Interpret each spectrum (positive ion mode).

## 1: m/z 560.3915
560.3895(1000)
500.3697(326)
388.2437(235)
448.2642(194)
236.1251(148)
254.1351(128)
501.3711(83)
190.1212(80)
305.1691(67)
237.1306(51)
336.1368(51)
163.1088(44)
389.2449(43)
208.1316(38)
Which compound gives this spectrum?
Likely formula C31H55NO6 ([M+Na]+, ion C31H55NNaO6+). Observed at 505 s.
Fragment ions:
- 163.1088 C9H16NaO+
- 236.1251 C11H19NNaO3+
- 254.1351 C11H21NNaO4+
- 305.1691 C16H26NaO4+
- 388.2437 C21H35NNaO4+ loss of C10H20O2
- 448.2642 C23H39NNaO6+ loss of C8H16
- 500.3697 C29H51NNaO4+ loss of C2H4O2

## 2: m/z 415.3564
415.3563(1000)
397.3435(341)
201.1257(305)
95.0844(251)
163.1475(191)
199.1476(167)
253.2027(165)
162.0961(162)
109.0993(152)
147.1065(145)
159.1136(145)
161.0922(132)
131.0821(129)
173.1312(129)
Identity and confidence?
Tentative composition C28H47O2+. Observed at 506 s.

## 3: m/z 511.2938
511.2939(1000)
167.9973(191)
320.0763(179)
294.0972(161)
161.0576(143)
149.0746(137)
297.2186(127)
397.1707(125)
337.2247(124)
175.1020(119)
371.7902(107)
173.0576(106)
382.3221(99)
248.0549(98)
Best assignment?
Tentative composition C29H45NaO4P+. Another ion of the same compound would help confirm this. Observed at 516 s.

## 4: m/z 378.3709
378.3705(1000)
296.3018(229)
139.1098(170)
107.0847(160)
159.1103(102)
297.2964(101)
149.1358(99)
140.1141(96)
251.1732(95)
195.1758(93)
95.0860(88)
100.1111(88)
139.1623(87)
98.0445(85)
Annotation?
Low-mass fragments fit 100.1111 C6H14N+, 95.0860 C7H11+. Formula: undetermined. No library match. Observed at 519 s.

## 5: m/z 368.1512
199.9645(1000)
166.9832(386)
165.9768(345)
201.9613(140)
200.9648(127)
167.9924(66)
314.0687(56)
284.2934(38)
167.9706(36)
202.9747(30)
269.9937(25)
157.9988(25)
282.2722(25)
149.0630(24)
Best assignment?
Tentative composition C19H30NS3+. Some main peaks are unassigned, so the spectrum may be mixed. Observed at 521 s.

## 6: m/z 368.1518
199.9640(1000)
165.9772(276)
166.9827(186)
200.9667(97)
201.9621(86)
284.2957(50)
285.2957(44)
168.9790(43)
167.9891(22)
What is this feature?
Tentative composition C19H30NS3+. Observed at 522 s.

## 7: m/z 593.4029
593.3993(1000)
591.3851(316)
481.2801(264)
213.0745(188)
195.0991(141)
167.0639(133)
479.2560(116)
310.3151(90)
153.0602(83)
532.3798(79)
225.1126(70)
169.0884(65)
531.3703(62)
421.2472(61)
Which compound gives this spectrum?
Tentative composition C32H58NaO8+. This scan alone may not settle the call. Observed at 522 s.

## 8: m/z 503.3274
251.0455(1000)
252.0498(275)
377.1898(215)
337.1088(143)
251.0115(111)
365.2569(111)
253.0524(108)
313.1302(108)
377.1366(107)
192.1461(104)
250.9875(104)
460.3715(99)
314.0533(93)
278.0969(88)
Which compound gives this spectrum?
Tentative composition C30H48O4P+. Likely class: Organic phosphoric acids and derivatives. Observed at 524 s.
Ranked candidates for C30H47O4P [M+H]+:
- bis(4-nonylphenyl) hydrogen phosphate, CCCCCCCCCc1ccc(OP(=O)(O)Oc2ccc(CCCCCCCCC)cc2)cc1 (0.30)
- dinonyl (2-phenylphenyl) phosphate, CCCCCCCCCOP(=O)(OCCCCCCCCC)Oc1ccccc1-c1ccccc1 (0.09)
- 2-heptylundecyl diphenyl phosphate, CCCCCCCCCC(CCCCCCC)COP(=O)(Oc1ccccc1)Oc1ccccc1 (0.04)
- not listed (0.57)
Fragment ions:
- 251.0455 C12H12O4P+
- 377.1898 C21H30O4P+ loss of C9H18

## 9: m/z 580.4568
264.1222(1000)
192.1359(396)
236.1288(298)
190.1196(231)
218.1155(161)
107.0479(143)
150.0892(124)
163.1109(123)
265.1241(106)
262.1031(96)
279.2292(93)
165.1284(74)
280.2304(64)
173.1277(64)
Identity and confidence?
Tentative composition C34H62NO6+. Another ion of the same compound would help confirm this. Observed at 534 s.
Fragment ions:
- 107.0479 C7H7O+
- 163.1109 C11H15O+
- 165.1284 C11H17O+
- 218.1155 C13H16NO2+
- 236.1288 C13H18NO3+
- 264.1222 C14H18NO4+
- 279.2292 C18H31O2+

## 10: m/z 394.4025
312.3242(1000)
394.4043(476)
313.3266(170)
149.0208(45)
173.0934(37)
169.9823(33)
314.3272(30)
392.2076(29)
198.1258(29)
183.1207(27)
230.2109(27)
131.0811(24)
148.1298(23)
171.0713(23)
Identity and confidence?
Likely formula C26H51NO ([M+H]+, ion C26H52NO+). This scan alone may not settle the call. Observed at 539 s.
Ranked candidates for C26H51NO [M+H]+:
- CCCCCCCCCCCCCCCCCCCC(=O)NC1CCCCC1 (in silico) (0.11)
- not listed (0.89)
Fragment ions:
- 312.3242 C20H42NO+ loss of C6H10
- 394.4043 C26H52NO+ (precursor)

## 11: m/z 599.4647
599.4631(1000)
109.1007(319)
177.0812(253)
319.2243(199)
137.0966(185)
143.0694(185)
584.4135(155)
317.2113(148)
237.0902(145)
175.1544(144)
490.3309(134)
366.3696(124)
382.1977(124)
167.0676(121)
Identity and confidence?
Low-mass fragments fit 137.0966 C9H13O+, 109.1007 C8H13+. Formula: undetermined. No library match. Observed at 539 s.

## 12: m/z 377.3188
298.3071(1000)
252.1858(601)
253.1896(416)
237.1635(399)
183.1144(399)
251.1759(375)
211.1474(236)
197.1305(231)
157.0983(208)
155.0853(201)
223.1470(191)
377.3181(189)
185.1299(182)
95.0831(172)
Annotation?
Tentative composition C28H41+. This scan alone may not settle the call. Some main peaks are unassigned, so the spectrum may be mixed. Observed at 539 s.

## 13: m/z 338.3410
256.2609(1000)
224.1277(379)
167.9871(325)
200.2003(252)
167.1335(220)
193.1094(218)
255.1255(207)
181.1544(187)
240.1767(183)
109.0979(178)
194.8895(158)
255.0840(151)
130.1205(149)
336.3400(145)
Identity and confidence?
Tentative composition C22H44NO+. Some main peaks are unassigned, so the spectrum may be mixed. Observed at 540 s.

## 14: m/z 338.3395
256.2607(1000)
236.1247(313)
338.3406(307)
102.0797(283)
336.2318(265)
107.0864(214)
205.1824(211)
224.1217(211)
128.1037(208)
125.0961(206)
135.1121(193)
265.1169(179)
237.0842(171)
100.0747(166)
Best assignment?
Tentative composition C22H44NO+. This scan alone may not settle the call. Some main peaks are unassigned, so the spectrum may be mixed. Observed at 541 s.

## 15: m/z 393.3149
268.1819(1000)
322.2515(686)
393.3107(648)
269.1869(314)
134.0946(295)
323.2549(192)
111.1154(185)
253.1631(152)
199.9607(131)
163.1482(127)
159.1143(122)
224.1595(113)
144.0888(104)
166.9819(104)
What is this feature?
Tentative composition C28H41O+. This scan alone may not settle the call. Some main peaks are unassigned, so the spectrum may be mixed. Observed at 543 s.

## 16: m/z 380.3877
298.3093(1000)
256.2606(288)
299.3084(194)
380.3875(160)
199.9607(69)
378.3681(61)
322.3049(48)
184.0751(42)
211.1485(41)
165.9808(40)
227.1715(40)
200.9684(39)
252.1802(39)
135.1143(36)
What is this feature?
Composition C25H50NO+; not identified further. This scan alone may not settle the call. Observed at 546 s.
Fragment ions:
- 298.3093 C19H40NO+ loss of C6H10
- 380.3875 C25H50NO+ (precursor)

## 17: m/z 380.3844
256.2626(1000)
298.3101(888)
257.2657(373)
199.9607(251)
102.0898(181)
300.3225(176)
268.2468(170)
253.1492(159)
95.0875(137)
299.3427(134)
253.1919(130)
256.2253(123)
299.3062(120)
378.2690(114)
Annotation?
Composition C25H50NO+; not identified further. This scan alone may not settle the call. Some main peaks are unassigned, so the spectrum may be mixed. Observed at 547 s.

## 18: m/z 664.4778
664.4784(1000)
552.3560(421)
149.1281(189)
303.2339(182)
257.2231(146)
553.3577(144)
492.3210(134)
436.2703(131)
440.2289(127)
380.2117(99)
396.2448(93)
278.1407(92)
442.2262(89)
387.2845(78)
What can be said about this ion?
Tentative composition C38H66NO8+. Observed at 547 s.

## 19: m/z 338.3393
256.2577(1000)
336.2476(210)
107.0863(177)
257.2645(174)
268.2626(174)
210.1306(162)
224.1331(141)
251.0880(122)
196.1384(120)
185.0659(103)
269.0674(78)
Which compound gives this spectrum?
Composition C22H44NO+; not identified further. This scan alone may not settle the call. Some main peaks are unassigned, so the spectrum may be mixed. Observed at 548 s.

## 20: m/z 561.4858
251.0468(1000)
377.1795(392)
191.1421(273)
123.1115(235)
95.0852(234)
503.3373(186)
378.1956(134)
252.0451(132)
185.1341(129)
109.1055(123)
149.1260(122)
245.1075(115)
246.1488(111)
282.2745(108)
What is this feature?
Tentative composition C36H65O4+. Some main peaks are unassigned, so the spectrum may be mixed. Observed at 548 s.

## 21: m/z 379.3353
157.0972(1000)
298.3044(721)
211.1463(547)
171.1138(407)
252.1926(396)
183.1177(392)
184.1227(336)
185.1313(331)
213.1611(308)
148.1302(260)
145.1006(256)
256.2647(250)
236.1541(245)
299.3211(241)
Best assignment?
Low-mass fragments fit 145.1006 C11H13+. Formula: undetermined. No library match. Observed at 549 s.

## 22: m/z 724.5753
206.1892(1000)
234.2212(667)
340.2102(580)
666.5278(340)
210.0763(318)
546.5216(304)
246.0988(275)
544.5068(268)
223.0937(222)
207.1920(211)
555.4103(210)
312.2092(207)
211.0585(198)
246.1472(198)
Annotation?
Likely formula C42H77NO8 ([M+H]+, ion C42H78NO8+). This scan alone may not settle the call. Observed at 556 s.
Fragment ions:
- 206.1892 C14H24N+
- 210.0763 C10H12NO4+
- 211.0585 C10H11O5+
- 234.2212 C16H28N+
- 246.1472 C15H20NO2+
- 340.2102 C18H30NO5+
- 544.5068 C36H66NO2+ loss of C6H12O6
- 546.5216 C36H68NO2+ loss of C6H10O6
- 666.5278 C39H72NO7+ loss of C3H6O

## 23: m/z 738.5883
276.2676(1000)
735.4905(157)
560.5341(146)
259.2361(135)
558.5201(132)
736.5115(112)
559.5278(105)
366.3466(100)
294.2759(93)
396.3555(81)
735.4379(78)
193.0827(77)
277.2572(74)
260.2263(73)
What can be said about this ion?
Likely the lipid HexCer 37:3;O2 (C43H79NO8, [M+H]+). Observed at 559 s.
Fragment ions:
- 276.2676 C19H34N+
- 559.5278 C34H71O5+ loss of C9H9NO3
- 560.5341 C37H70NO2+ loss of C6H10O6

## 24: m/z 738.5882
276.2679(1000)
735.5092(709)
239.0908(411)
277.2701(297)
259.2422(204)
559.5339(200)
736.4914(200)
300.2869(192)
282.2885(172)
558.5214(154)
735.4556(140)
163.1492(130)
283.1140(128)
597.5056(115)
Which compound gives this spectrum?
Tentative composition C43H80NO8+. Likely class: Sphingolipids. Observed at 559 s.
Fragment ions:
- 239.0908 C12H15O5+
- 259.2422 C19H31+
- 276.2679 C19H34N+
- 300.2869 C18H38NO2+
- 558.5214 C37H68NO2+ loss of C6H12O6
- 597.5056 C36H69O6+ loss of C7H11NO2

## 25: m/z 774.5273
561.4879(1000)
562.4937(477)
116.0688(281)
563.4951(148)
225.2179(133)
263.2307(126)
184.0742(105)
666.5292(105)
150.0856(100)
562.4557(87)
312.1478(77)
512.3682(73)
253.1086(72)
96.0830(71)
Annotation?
Likely the lipid PS 35:2 (C41H76NO10P, [M+H]+). This scan alone may not settle the call. Observed at 566 s.
Fragment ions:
- 512.3682 C25H55NO7P+
- 561.4879 C36H65O4+
- 666.5292 C39H72NO7+ loss of C2H5O3P

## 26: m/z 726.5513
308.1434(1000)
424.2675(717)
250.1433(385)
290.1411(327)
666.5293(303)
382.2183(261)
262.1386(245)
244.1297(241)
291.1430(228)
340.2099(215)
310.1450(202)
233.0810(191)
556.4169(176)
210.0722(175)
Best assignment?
Tentative composition C41H76NO9+. Observed at 566 s.
Fragment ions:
- 233.0810 C13H13O4+
- 250.1433 C14H20NO3+
- 291.1430 C13H23O7+
- 340.2099 C18H30NO5+
- 424.2675 C23H38NO6+
- 556.4169 C31H58NO7+ loss of C10H18O2
- 666.5293 C39H72NO7+ loss of C2H4O2

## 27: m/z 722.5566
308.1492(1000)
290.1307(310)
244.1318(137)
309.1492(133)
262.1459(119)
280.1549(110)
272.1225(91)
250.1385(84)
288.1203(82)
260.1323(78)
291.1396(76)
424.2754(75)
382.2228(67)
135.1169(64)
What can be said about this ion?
Low-mass fragments fit 135.1169 C10H15+. Formula: undetermined. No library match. Observed at 566 s.

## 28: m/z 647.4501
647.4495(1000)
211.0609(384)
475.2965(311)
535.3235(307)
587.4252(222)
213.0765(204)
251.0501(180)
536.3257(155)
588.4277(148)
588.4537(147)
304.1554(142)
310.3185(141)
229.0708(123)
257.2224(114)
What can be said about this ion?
Likely formula C36H64O8 ([M+Na]+, ion C36H64NaO8+). This scan alone may not settle the call. Observed at 568 s.
Fragment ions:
- 211.0609 C10H11O5+
- 213.0765 C10H13O5+
- 229.0708 C10H13O6+
- 535.3235 C28H48NaO8+ loss of C8H16
- 587.4252 C34H60NaO6+ loss of C2H4O2
- 647.4495 C36H64NaO8+ (precursor)

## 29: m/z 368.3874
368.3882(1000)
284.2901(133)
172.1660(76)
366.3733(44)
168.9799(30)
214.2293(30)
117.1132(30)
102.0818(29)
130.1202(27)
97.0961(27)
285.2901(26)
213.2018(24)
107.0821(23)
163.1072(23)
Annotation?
Tentative composition C24H50NO+. This scan alone may not settle the call. Observed at 569 s.

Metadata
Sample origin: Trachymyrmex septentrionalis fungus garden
MS platform: maXis
Preparation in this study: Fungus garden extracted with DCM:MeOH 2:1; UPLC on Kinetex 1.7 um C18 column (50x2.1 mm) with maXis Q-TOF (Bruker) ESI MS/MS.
Material: fungus garden
Method: C18 UHPLC, maXis Q-TOF ESI
Extract: DCM:MeOH 2:1
Data set: 20180213 NSF FGA metadata MassIVE
Repository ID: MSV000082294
